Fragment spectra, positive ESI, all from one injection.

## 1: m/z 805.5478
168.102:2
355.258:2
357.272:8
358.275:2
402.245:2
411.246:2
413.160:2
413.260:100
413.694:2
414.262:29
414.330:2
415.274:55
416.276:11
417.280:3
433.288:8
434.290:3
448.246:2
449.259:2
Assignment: Best ion formula, uncertain: C48H78NaO8+. This ion alone may not settle the call. Much of the strong signal is not assigned to this ion. It comes off at 8.5 min.

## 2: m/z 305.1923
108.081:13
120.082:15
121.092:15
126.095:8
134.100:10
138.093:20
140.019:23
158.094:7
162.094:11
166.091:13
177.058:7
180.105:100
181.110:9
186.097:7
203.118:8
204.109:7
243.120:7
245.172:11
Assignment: Mass differences fit C2H4O2 to 245.172. Fragments with one fitting formula: 108.081 C7H10N+. It comes off at 4.5 min.

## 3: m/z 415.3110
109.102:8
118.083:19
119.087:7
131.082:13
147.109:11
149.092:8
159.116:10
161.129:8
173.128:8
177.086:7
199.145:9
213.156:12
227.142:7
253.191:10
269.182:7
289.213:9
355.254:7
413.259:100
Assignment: Fragments with one fitting formula: 109.102 C8H13+. It comes off at 7.4 min.

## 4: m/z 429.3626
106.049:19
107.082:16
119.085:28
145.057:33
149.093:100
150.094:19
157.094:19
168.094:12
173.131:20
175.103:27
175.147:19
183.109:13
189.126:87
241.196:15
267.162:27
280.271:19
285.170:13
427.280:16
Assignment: Fragments with one fitting formula: 106.049 C3H8NO3+. It comes off at 9.3 min.

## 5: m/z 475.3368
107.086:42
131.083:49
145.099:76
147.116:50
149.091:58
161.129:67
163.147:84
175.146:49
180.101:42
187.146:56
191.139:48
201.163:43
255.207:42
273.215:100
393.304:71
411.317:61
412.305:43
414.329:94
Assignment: Best ion formula, uncertain: C29H47O5+. A better scan would help confirm this. Much of the strong signal is not assigned to this ion. It comes off at 7.2 min.

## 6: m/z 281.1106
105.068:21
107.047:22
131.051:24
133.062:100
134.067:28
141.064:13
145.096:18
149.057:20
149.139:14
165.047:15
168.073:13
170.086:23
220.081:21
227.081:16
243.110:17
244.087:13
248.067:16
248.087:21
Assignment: Mass differences fit 3 H2O to 227.081. Fragments with one fitting formula: 149.139 C5H17N4O+, 145.096 C6H13N2O2+. It comes off at 6.0 min.

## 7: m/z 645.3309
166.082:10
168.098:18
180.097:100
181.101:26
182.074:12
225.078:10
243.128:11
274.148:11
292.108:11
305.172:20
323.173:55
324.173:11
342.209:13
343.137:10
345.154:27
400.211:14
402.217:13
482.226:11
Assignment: Best ion formula, uncertain: C33H49N4O7S+. This ion alone may not settle the call. It comes off at 6.6 min.
Annotated peaks: 166.082 C4H12N3O4+; 168.098 C4H14N3O4+; 182.074 C8H12N3S+; 274.148 C13H24NO3S+; 292.108 C17H14N3O2+

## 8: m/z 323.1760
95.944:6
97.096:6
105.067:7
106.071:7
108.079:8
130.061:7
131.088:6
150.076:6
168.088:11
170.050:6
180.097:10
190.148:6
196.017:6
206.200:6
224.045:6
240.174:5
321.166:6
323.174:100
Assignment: Best ion formula, uncertain: C20H23N2O2+. It comes off at 6.6 min.

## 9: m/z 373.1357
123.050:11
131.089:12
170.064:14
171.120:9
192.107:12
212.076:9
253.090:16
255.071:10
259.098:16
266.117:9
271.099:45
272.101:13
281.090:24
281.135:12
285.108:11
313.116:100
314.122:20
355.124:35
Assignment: Tentative formulas, best first: C20H19F2N2O3+ (score 0.69, explains 96%). If right, neutral C20H18F2N2O3, [M+H]+. Under C20H19F2N2O3+: peaks explained: 355.124 C20H17F2N2O2+, 313.116 C18H15F2N2O+, 285.108 C18H15F2O+, 255.071 C15H9F2N2+, 170.064 C5H10F2NO3+, 131.089 C7H12FO+. Mass differences fit H2O to 355.124, C2H4O2 to 313.116. It comes off at 5.0 min.

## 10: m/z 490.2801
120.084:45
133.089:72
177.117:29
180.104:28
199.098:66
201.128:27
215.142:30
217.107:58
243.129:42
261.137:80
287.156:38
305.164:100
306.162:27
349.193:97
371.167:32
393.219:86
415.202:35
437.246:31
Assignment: No annotation. It comes off at 4.4 min.

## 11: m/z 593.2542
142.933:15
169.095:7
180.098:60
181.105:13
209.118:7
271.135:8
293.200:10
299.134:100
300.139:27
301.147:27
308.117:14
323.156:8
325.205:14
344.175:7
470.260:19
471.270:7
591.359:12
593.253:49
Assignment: Best ion formula, uncertain: C34H38N2NaO6+. This ion alone may not settle the call. It comes off at 9.6 min.
Annotated peaks: 169.095 C6H14N2NaO2+; 180.098 C8H15NNaO2+; 181.105 C7H17O5+; 209.118 C12H17O3+; 271.135 C17H19O3+; 471.270 C33H36NaO+

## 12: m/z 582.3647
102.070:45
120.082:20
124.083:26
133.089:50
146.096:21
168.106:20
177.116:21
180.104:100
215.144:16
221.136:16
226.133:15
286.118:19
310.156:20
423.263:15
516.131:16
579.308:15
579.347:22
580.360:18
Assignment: Not annotated. It comes off at 5.2 min.

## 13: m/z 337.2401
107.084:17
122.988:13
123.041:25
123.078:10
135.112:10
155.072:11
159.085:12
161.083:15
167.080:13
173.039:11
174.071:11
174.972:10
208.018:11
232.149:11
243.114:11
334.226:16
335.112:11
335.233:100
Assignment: Best ion formula, uncertain: C20H33O4+. A better scan would help confirm this. Much of the strong signal is not assigned to this ion. It comes off at 8.0 min.

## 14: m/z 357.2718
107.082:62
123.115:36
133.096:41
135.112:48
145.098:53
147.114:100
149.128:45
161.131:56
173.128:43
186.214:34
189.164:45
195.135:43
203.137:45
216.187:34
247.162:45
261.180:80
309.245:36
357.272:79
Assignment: Tentative formulas, best first: C19H37N2O4+ (score 0.15, explains 80%). It comes off at 7.9 min.

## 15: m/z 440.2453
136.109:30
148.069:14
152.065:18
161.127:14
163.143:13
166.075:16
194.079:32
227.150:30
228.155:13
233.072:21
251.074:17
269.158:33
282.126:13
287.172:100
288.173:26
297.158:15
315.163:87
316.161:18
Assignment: Fragments with one fitting formula: 163.143 C7H19N2O2+. It comes off at 7.3 min.

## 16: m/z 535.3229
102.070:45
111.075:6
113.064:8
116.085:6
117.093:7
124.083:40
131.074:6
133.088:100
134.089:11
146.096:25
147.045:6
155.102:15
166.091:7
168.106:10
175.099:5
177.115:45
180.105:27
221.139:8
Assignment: Fragments with one fitting formula: 117.093 C6H13O2+. It comes off at 5.6 min.

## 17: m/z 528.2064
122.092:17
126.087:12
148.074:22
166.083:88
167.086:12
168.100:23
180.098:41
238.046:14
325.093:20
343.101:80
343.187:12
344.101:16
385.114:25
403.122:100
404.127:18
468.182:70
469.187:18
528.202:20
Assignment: Tentative formulas, best first: C23H35N3O9P+ (score 0.17, explains 97%). Mass differences fit C2H4O2 to 468.182. It comes off at 6.1 min.

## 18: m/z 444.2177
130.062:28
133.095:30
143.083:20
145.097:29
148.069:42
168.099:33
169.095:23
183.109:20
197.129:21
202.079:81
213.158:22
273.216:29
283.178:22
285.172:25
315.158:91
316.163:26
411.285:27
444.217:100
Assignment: Fragments with one fitting formula: 133.095 C5H13N2O2+. It comes off at 7.1 min.

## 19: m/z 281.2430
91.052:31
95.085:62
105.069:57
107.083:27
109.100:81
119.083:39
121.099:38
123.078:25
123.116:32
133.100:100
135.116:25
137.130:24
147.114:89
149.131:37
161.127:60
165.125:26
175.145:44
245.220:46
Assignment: Unknown. It comes off at 9.7 min.

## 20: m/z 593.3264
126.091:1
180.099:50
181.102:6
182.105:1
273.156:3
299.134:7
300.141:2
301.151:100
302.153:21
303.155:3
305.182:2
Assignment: Ion formula C33H45N4O6+; adduct and structure open. Class: Tetrapyrroles and derivatives. A better scan would help confirm this. It comes off at 9.6 min.
Annotated peaks: 180.099 C5H14N3O4+; 299.134 C12H19N4O5+; 301.151 C12H21N4O5+

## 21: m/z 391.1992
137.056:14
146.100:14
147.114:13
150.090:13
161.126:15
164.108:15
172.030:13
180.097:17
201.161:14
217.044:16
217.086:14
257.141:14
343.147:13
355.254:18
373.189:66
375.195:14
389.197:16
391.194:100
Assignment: Tentative formulas, best first: C16H31N4O5S+ (score 0.10, explains 71%). Mass differences fit H2O to 373.189. It comes off at 5.9 min.

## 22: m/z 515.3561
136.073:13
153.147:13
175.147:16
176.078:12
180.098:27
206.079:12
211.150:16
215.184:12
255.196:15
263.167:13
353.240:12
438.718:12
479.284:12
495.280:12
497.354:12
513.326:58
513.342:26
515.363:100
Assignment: Not annotated. It comes off at 8.9 min.

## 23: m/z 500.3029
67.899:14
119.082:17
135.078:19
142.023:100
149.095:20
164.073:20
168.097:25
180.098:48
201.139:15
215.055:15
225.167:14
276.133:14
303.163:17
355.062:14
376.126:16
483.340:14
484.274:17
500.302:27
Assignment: Best ion formula, uncertain: C26H46NO6S+. A better scan would help confirm this. Much of the strong signal is not assigned to this ion. It comes off at 6.7 min.

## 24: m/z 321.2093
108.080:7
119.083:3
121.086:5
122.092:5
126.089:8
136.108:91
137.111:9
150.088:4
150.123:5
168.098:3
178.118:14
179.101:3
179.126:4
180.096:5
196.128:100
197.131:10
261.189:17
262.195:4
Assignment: Mass differences fit C2H4O2 to 261.189. Fragments with one fitting formula: 121.086 C5H13O3+. It comes off at 6.1 min.

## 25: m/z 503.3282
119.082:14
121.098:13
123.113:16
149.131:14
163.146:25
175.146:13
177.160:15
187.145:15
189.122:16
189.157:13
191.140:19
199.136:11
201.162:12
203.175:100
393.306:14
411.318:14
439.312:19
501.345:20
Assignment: Tentative formulas, best first: C32H43N2O3+ (score 0.54, explains 85%); C29H47N2O3S+ (score 0.12, explains 90%); C25H47N2O8+ (score 0.09, explains 85%). If right, neutral C32H42N2O3, [M+H]+. Under C32H43N2O3+: fragments: 439.312 C31H39N2+, 203.175 C10H23N2O2+, 191.140 C8H19N2O3+, 189.122 C8H17N2O3+, 187.145 C9H19N2O2+, 177.160 C8H21N2O2+, 175.146 C8H19N2O2+, 163.146 C12H19+, 149.131 C11H17+, 121.098 C4H13N2O2+, 119.082 C4H11N2O2+. Mass differences fit CH2O2 + H2O to 439.312. It comes off at 8.2 min.

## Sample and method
Organism: Homo sapiens
MS platform: maXis
Study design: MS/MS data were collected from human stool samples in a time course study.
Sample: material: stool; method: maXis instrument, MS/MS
Project: Human Stool Study from Human Stool
MassIVE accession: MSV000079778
